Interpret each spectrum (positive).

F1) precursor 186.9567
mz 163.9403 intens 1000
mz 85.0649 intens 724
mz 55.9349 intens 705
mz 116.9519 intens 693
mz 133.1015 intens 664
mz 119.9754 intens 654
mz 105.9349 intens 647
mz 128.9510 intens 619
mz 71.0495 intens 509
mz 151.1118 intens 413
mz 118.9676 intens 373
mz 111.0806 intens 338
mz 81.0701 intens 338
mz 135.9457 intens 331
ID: Likely inorganic or metal-containing ion. This scan alone may not settle the call. (p = 0.78). Retention 173 s.

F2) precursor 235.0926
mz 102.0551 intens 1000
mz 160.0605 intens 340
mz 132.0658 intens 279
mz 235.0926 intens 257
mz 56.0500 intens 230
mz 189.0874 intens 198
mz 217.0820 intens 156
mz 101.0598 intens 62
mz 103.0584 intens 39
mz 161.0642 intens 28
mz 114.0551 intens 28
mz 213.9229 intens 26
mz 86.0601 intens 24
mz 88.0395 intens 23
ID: [M+H]+ of C8H14N2O6, probably Ethylenediaminetriacetic acid, O=C(O)CNCCN(CC(=O)O)CC(=O)O. Class: Carboxylic acids and derivatives. (p = 0.71). Retention 173 s.
Peaks: 56.0500 = C3H6N+ (loss of C5H9NO6); 101.0598 = C5H9O2+ (loss of C3H6N2O4); 102.0551 = C4H8NO2+ (piece *CCNCC(=O)O); 132.0658 = C5H10NO3+ (loss of C3H5NO3); 160.0605 = C6H10NO4+ (piece *CCN(CC(=O)O)CC(=O)O); 189.0874 = C7H13N2O4+ (loss of CH2O2); 217.0820 = C8H13N2O5+ (loss of H2O); 235.0926 = C8H15N2O6+ (precursor)
Chance of each structure for C8H14N2O6 [M+H]+: Ethylenediaminetriacetic acid, O=C(O)CNCCN(CC(=O)O)CC(=O)O, p=0.71; something else, p=0.29

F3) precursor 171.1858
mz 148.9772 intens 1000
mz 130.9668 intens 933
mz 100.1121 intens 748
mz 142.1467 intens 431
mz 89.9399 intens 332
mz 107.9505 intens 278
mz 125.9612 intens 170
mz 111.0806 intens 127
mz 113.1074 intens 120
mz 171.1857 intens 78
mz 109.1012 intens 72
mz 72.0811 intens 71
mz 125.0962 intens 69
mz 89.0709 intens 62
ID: Composition C10H23N2+; not identified further. This scan alone may not settle the call. Some main peaks are unassigned, so the spectrum may be mixed. Retention 174 s.

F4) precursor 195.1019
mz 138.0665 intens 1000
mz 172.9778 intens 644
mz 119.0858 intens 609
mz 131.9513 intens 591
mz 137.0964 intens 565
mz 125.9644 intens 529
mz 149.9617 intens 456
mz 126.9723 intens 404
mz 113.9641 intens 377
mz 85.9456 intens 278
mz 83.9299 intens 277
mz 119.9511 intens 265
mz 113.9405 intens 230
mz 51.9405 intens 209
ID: Composition C11H15O3+; not identified further. This scan alone may not settle the call. Retention 174 s.

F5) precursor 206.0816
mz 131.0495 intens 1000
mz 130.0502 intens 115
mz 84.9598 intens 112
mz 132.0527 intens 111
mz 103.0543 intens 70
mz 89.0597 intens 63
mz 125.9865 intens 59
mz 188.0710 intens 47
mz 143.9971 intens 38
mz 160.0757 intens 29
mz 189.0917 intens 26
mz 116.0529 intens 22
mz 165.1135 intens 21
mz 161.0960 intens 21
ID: Ion formula probably C11H12NO3+. (p = 0.71). Retention 178 s.
Peaks: 103.0543 = C8H7+ (loss of C3H5NO3); 130.0502 = C5H8NO3+ (loss of C6H4); 131.0495 = C9H7O+ (loss of C2H5NO2); 188.0710 = C11H10NO2+ (loss of H2O)
Chance of each structure for C11H11NO3 [M+H]+: N-Cinnamoylglycine, O=C(O)CNC(=O)C=Cc1ccccc1, p=0.34; something else, p=0.66

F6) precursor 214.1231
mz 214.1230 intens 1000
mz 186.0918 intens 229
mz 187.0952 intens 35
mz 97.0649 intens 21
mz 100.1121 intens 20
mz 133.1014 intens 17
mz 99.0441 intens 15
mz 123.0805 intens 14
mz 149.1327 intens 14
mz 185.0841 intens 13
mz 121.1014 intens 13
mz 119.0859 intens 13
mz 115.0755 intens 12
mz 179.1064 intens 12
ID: Ion formula probably C14H16NO+. (p = 0.66). Retention 179 s.
Peaks: 97.0649 = C6H9O+ (loss of C8H7N); 119.0859 = C9H11+ (loss of C5H5NO); 121.1014 = C9H13+ (loss of C5H3NO); 123.0805 = C8H11O+ (loss of C6H5N); 133.1014 = C10H13+ (loss of C4H3NO); 186.0918 = C12H12NO+ (loss of C2H4); 214.1230 = C14H16NO+ (precursor)

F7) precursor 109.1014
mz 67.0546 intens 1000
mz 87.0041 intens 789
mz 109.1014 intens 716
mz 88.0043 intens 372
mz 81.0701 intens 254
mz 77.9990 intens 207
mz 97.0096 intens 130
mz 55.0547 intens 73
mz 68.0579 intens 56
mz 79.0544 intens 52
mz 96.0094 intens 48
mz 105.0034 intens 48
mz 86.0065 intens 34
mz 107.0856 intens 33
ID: Composition C8H13+; not identified further. This scan alone may not settle the call. Retention 179 s.

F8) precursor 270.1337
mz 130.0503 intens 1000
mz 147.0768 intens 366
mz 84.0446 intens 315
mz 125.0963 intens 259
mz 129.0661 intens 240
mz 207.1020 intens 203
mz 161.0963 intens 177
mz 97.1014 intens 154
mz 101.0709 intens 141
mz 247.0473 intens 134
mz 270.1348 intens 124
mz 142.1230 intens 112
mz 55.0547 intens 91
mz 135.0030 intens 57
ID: Ion formula probably C13H20NO5+. This scan alone may not settle the call. (p = 0.79). Retention 179 s.
Peaks: 55.0547 = C4H7+; 97.1014 = C7H13+ (loss of C6H7NO5); 125.0963 = C8H13O+ (loss of C5H7NO4); 161.0963 = C11H13O+ (loss of C2H7NO4); 207.1020 = C12H15O3+ (loss of CH5NO2); 270.1348 = C13H20NO5+ (precursor)

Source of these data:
Species: Homo sapiens
Mass spectrometer: Q Exactive
Study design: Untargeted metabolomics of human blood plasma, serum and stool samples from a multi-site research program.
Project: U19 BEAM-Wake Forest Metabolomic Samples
Tags: Serum, Plasma, Fecal
